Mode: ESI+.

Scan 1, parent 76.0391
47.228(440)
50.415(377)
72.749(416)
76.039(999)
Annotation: Best ion formula, uncertain: C2H6NO2+. This scan alone may not settle the call. tR 10.1 min. Energy setting: 50.

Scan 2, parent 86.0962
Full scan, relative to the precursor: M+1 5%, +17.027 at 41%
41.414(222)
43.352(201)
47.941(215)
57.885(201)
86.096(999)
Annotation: Composition C5H12N+; not identified further. This scan alone may not settle the call. tR 10.1 min. Energy setting: 50.

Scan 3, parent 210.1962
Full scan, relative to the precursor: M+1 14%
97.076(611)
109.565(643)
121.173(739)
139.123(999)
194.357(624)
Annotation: Composition C12H24N3+; not identified further. Some main peaks are unassigned, so the spectrum may be mixed. tR 10.1 min. Energy setting: 50.

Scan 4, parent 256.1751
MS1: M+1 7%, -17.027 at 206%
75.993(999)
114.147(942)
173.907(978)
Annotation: Best ion formula, uncertain: C10H26NO6+. Another ion of the same compound would help confirm this. tR 10.1 min. Energy setting: 50.

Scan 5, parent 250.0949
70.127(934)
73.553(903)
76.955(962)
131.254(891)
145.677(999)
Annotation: Composition C10H17KN3O2+; not identified further. Another ion of the same compound would help confirm this. Some main peaks are unassigned, so the spectrum may be mixed. tR 10.1 min. Energy setting: 50.

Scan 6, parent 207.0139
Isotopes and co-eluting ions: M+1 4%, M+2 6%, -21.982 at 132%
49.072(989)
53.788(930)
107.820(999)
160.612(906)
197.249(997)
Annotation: Best ion formula, uncertain: C5H9KN2NaO3+. Another ion of the same compound would help confirm this. Some main peaks are unassigned, so the spectrum may be mixed. tR 10.1 min. Energy setting: 50.

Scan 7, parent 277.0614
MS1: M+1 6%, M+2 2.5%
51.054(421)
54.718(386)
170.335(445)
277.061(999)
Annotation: Composition C8H18KN2O4S+; not identified further. Another ion of the same compound would help confirm this. tR 10.0 min. Energy setting: 50.

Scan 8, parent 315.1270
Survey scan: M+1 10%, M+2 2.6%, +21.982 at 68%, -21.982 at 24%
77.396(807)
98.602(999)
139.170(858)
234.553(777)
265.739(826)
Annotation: Composition C10H20N4NaO6+; not identified further. Another ion of the same compound would help confirm this. Some main peaks are unassigned, so the spectrum may be mixed. tR 10.0 min. Energy setting: 50.

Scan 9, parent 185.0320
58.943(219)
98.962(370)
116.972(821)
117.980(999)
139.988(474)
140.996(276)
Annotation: Composition C5H10KN2O3+; not identified further. Another ion of the same compound would help confirm this. The spectrum may be mixed. tR 10.1 min. Energy setting: 50.

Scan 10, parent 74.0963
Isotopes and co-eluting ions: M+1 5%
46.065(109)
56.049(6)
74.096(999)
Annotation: Composition C4H12N+; not identified further. Class: Organonitrogen compounds. Possibly formed in the source. tR 10.0 min. Energy setting: 50.
Fragment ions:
- 74.096 = precursor
- 46.065 = C2H8N+ loss of C2H4

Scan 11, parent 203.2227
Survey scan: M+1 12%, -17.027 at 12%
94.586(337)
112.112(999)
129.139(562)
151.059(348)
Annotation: Composition C10H27N4+; not identified further. Some main peaks are unassigned, so the spectrum may be mixed. tR 10.1 min. Energy setting: 50.

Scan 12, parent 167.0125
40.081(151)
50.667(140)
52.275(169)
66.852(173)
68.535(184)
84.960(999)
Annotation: Likely inorganic or metal-containing ion. This scan alone may not settle the call. The spectrum may be mixed. tR 10.1 min. Energy setting: 50.

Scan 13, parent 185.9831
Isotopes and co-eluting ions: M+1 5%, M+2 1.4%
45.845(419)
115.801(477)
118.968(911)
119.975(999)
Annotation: Likely inorganic or metal-containing ion. This scan alone may not settle the call. tR 10.1 min. Energy setting: 50.

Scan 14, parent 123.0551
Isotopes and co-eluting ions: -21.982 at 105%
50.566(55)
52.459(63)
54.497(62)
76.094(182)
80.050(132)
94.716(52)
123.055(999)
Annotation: Composition C6H7N2O+; not identified further. This scan alone may not settle the call. tR 10.1 min. Energy setting: 50.

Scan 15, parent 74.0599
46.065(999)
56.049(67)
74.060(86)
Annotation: Tentatively Dimethylformamide, CN(C)C=O (C3H7NO, [M+H]+). The spectrum may be mixed. tR 10.0 min. Energy setting: 50.
Structure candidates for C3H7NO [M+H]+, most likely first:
- Dimethylformamide, CN(C)C=O: 0.53
- N-Methylacetamide, CNC(C)=O: 0.13
- Aminoacetone, CC(=O)CN: 0.04
- Propanamide, CCC(N)=O: 0.03
- not listed: 0.27
Fragment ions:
- 74.060 = precursor
- 56.049 = C3H6N+ loss of H2O
- 46.065 = C2H8N+ loss of CO

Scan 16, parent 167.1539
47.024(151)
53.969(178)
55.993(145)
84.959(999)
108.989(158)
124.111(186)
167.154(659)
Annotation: Best ion formula, uncertain: C10H19N2+. This scan alone may not settle the call. Some main peaks are unassigned, so the spectrum may be mixed. The spectrum may be mixed. tR 10.1 min. Energy setting: 50.

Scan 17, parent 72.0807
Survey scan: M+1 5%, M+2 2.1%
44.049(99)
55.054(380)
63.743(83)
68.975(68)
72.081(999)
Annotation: Ion C4H10N+, likely [M+H]+ of C4H9N; structure open. tR 10.1 min. Energy setting: 50.
Structure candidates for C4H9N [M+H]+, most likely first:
- Pyrrolidine, C1CCNC1: 0.18
- not listed: 0.82
Fragment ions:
- 72.081 = precursor
- 55.054 = C4H7+ loss of NH3
- 44.049 = C2H6N+ loss of C2H4

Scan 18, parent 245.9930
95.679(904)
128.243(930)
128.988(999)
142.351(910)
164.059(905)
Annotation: Likely inorganic or metal-containing ion. This scan alone may not settle the call. tR 10.1 min. Energy setting: 50.

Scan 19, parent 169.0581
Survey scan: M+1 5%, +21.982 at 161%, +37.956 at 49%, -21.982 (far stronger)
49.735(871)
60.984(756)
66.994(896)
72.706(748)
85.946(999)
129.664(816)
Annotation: Composition C5H10N2NaO3+; not identified further. Another ion of the same compound would help confirm this. Some main peaks are unassigned, so the spectrum may be mixed. tR 10.1 min. Energy setting: 50.

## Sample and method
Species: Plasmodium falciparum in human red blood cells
MS platform: Thermo Orbitrap Exploris 240
Sample metadata: health: infected; strain: PfD7-GFP; time: 12 h; material: red blood cells; dose: 41 µM; chromatography: HILIC; Atlantis Premier BEH Z-HILIC (100 x 2.1mm, 1.7um)
Study: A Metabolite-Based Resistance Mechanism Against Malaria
